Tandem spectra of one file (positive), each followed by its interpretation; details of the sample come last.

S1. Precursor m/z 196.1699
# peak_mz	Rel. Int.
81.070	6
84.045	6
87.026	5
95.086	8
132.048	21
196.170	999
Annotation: Ion formula probably C12H22NO+. RT 22 s. CE 30.

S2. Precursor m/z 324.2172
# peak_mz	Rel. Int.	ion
80.948	41
84.927	32
97.015	35
149.024	999	C8H5O3+
205.085	135
301.137	43
Annotation: C18H30NO4+; most likely C18H26O4 as [M+NH4]+. No structure assigned. Class: Benzene and substituted derivatives. Confidence 0.98. RT 17 s. CE 30.
Structure candidates for C18H26O4 [M+NH4]+, most likely first: 1-O-butyl 2-O-hexyl benzene-1,2-dicarboxylate, CCCCCCOC(=O)c1ccccc1C(=O)OCCCC 0.12; other 0.88

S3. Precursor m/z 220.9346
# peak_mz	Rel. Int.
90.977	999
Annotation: Likely inorganic or metal-containing ion. Confidence 0.65. RT 19 s. CE 30.

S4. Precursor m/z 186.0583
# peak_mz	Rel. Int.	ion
93.057	9	C6H7N+•
106.065	61	C7H8N+
168.048	19	C8H10NOS+
186.058	999	precursor
Annotation: Ion formula probably C8H12NO2S+. This spectrum alone may not be enough to confirm it. Confidence 0.65. RT 18 s. CE 30.

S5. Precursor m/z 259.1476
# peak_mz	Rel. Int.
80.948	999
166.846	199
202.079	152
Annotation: Ion formula probably C12H23N2O2S+. This ion alone may not settle the call. RT 22 s. CE 30.

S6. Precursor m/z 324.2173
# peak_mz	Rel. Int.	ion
78.971	35
80.948	60
149.024	999	C8H5O3+
205.086	156
217.876	36
218.187	43
218.206	64
Annotation: C18H30NO4+; most likely C18H26O4 as [M+NH4]+. No structure assigned. Class: Benzene and substituted derivatives. Confidence 0.97. RT 20 s. CE 30.
Structure candidates for C18H26O4 [M+NH4]+, most likely first: 1-O-butyl 2-O-hexyl benzene-1,2-dicarboxylate, CCCCCCOC(=O)c1ccccc1C(=O)OCCCC 0.12; other 0.88

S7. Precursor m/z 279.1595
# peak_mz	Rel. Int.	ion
80.948	81
149.024	999	C8H5O3+
Annotation: C16H23O4+; most likely C16H22O4 as [M+H]+. No structure assigned. Class: Benzene and substituted derivatives. Confidence 0.77. RT 22 s. CE 30.
Structure candidates for C16H22O4 [M+H]+, most likely first: Dibutyl phthalate, CCCCOC(=O)c1ccccc1C(=O)OCCCC 0.41; Diisobutyl phthalate, CC(C)COC(=O)c1ccccc1C(=O)OCC(C)C 0.06; Octyl hydrogen phthalate, CCCCCCCCOC(=O)c1ccccc1C(=O)O 0.04; other 0.49

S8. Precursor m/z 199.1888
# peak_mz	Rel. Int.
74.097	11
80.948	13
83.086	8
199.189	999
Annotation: Ion formula probably C12H24NO+. What was isolated is the M+1 isotope of that ion. Confidence 0.85. RT 20 s. CE 30.

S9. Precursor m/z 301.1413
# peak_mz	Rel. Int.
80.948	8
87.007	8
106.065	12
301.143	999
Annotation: Ion formula C16H22NaO4+; adduct and structure open. This ion alone may not settle the call. RT 20 s. CE 30.

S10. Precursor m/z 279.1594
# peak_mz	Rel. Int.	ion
80.948	94
149.024	999	C8H5O3+
Annotation: C16H23O4+; most likely C16H22O4 as [M+H]+. No structure assigned. Class: Benzene and substituted derivatives. Confidence 0.77. RT 19 s. CE 30.
Structure candidates for C16H22O4 [M+H]+, most likely first: Dibutyl phthalate, CCCCOC(=O)c1ccccc1C(=O)OCCCC 0.41; Diisobutyl phthalate, CC(C)COC(=O)c1ccccc1C(=O)OCC(C)C 0.05; Octyl hydrogen phthalate, CCCCCCCCOC(=O)c1ccccc1C(=O)O 0.04; other 0.50

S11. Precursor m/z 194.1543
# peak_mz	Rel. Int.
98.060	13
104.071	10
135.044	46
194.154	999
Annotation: Ion formula C12H20NO+; adduct and structure open. This ion alone may not settle the call. RT 18 s. CE 30.

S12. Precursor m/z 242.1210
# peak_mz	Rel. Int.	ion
80.994	10
106.065	137	C7H8N+
196.079	16	C10H14NOS+
214.090	21	C10H16NO2S+
242.121	999	precursor
Annotation: C12H20NO2S+; most likely C12H19NO2S as [M+H]+. No structure assigned. A better scan would help confirm this. Confidence 0.70. RT 18 s. CE 30.

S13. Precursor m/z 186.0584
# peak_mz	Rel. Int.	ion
93.058	12	C6H7N+•
106.065	66	C7H8N+
168.048	19	C8H10NOS+
186.058	999	precursor
Annotation: Ion formula probably C8H12NO2S+. This spectrum alone may not be enough to confirm it. Confidence 0.72. RT 20 s. CE 30.

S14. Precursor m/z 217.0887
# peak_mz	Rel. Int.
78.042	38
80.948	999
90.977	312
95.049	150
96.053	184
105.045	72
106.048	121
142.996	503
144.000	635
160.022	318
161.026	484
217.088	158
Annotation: Mass differences fit C4H8 to 161.026. Fragments with one fitting formula: 95.049 C6H7O+. Formula: undetermined. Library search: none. RT 19 s. CE 30.

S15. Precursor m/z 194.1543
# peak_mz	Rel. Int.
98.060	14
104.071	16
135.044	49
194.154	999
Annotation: Ion formula probably C12H20NO+. This ion alone may not settle the call. RT 20 s. CE 30.

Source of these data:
Organism or sample type: Arabidopsis thaliana
Instrument: Thermo Q Exactive HF hybrid Orbitrap
Method: lipidomics, CSH C18, positive mode
Material: plant tissue
Data set: Arabidopsis Nit1 knockout metabolomics
Accession: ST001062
